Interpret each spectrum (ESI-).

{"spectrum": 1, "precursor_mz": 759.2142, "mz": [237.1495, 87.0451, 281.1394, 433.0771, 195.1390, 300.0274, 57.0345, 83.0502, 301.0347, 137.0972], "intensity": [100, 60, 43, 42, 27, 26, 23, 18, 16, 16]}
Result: Low-mass fragments fit 137.0972 C9H13O-, 87.0451 C4H7O2-, 83.0502 C5H7O-, 57.0345 C3H5O-. Collision energy 27.5.

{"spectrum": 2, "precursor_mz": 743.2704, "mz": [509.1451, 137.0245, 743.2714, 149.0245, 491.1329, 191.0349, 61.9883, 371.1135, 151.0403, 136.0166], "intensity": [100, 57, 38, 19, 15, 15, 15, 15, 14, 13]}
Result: Unassigned. Collision energy 27.5.

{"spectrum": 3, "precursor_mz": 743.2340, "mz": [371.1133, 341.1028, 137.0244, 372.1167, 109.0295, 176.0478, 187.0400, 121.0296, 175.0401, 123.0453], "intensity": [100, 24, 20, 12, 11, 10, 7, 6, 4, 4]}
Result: Best ion formula, uncertain: C40H39O14-. Collision energy 27.5.
Peak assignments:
109.0295 = C6H5O2-
121.0296 = C7H5O2-
123.0453 = C7H7O2-
137.0244 = C7H5O3-
175.0401 = C10H7O3-
187.0400 = C11H7O3-
341.1028 = C19H17O6-
371.1133 = C20H19O7-

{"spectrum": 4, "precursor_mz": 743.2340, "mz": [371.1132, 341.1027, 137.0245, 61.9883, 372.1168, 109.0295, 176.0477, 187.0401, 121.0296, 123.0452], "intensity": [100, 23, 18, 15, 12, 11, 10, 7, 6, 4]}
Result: Best ion formula, uncertain: C40H39O14-. Collision energy 27.5.

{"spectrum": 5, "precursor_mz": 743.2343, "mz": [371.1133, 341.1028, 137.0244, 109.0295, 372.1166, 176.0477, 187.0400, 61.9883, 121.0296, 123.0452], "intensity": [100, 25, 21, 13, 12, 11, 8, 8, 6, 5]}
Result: Best ion formula, uncertain: C40H39O14-. Collision energy 27.5.
Peak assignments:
109.0295 = C6H5O2-
121.0296 = C7H5O2-
123.0452 = C7H7O2-
137.0244 = C7H5O3-
176.0477 = C10H8O3-•
187.0400 = C11H7O3-
341.1028 = C19H17O6-
371.1133 = C20H19O7-

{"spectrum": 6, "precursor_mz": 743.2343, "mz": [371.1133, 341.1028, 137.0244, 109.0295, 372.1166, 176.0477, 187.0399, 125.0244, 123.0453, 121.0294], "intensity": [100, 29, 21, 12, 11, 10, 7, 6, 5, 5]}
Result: Best ion formula, uncertain: C40H39O14-. Collision energy 27.5.
Peak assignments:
109.0295 = C6H5O2-
121.0294 = C7H5O2-
123.0453 = C7H7O2-
125.0244 = C6H5O3-
137.0244 = C7H5O3-
187.0399 = C11H7O3-
341.1028 = C19H17O6-
371.1133 = C20H19O7-

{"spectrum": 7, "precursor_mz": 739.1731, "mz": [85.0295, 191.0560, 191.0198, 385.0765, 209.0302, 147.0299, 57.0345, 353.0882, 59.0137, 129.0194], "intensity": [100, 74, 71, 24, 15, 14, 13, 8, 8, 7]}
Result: Best ion formula, uncertain: C32H35O20-. Collision energy 27.5.
Peak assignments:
57.0345 = C3H5O-
59.0137 = C2H3O2-
85.0295 = C4H5O2-
129.0194 = C5H5O4-
147.0299 = C5H7O5-
191.0198 = C6H7O7-
191.0560 = C7H11O6-
209.0302 = C6H9O8-
353.0882 = C16H17O9-

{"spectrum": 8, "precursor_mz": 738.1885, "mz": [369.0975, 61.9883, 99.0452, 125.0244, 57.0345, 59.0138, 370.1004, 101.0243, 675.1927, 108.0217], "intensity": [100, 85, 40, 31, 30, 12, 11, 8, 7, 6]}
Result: Low-mass fragments fit 125.0244 C6H5O3-, 101.0243 C4H5O3-, 99.0452 C5H7O2-, 59.0138 C2H3O2-, 57.0345 C3H5O-. Collision energy 27.5.

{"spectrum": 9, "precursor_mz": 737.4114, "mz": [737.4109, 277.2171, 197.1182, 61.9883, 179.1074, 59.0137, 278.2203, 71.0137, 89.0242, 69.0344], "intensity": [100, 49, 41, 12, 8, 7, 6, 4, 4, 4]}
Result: Best ion formula, uncertain: C39H61O13-. Collision energy 27.5.
Peak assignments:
59.0137 = C2H3O2-
69.0344 = C4H5O-
71.0137 = C3H3O2-
89.0242 = C3H5O3-
179.1074 = C11H15O2-
197.1182 = C11H17O3-
277.2171 = C18H29O2-
737.4109 = precursor

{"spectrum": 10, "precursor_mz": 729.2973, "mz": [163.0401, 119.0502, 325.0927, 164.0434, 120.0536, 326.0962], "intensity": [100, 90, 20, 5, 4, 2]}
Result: Best ion formula, uncertain: C34H49O17-. Collision energy 27.5.
Peak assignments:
119.0502 = C8H7O-
163.0401 = C9H7O3-
325.0927 = C15H17O8-

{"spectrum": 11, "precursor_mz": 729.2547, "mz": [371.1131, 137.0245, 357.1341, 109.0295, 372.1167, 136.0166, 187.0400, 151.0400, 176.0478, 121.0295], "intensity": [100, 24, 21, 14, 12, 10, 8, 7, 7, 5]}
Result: Composition C40H41O13-; not identified further. Collision energy 27.5.

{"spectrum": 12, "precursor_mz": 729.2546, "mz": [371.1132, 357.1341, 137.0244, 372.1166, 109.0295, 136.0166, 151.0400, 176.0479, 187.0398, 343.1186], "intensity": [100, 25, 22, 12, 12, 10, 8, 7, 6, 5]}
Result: Composition C40H41O13-; not identified further. Collision energy 27.5.

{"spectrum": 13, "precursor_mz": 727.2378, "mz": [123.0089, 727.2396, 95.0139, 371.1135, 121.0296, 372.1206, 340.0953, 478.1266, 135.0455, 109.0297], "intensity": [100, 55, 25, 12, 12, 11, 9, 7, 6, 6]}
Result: Tentative formulas, best first: C33H44O16P- (score 0.70, explains 97%). If right, neutral C33H45O16P, [M-H]-. Assuming C33H44O16P-: main product ions: 135.0455 C8H7O2-, 121.0296 C7H5O2-, 109.0297 C6H5O2-, 95.0139 C5H3O2-. Collision energy 27.5.

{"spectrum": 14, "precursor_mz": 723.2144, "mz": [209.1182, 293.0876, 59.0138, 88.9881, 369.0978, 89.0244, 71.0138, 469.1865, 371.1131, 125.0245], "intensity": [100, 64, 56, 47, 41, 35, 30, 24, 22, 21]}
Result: Best ion formula, uncertain: C33H39O18-. Collision energy 27.5.
Peak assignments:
59.0138 = C2H3O2-
71.0138 = C3H3O2-
88.9881 = C2HO4-
89.0244 = C3H5O3-
125.0245 = C6H5O3-
209.1182 = C12H17O3-
293.0876 = C11H17O9-
369.0978 = C20H17O7-
469.1865 = C26H29O8-

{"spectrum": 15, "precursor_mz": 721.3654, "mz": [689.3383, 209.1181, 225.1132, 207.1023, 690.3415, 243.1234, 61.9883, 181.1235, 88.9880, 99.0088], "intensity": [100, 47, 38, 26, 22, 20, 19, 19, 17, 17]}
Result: Best ion formula, uncertain: C34H57O16-. Collision energy 27.5.
Peak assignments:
88.9880 = C2HO4-
99.0088 = C4H3O3-
181.1235 = C11H17O2-
207.1023 = C12H15O3-
209.1181 = C12H17O3-
225.1132 = C12H17O4-
689.3383 = C33H53O15- (CH4O lost)

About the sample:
Source given for the study: Zanthoxylum armatum
MS platform: Q Exactive
Data set: Reference metabolome of Zanthoxylum armatum, several tissues, redundant spectra removed
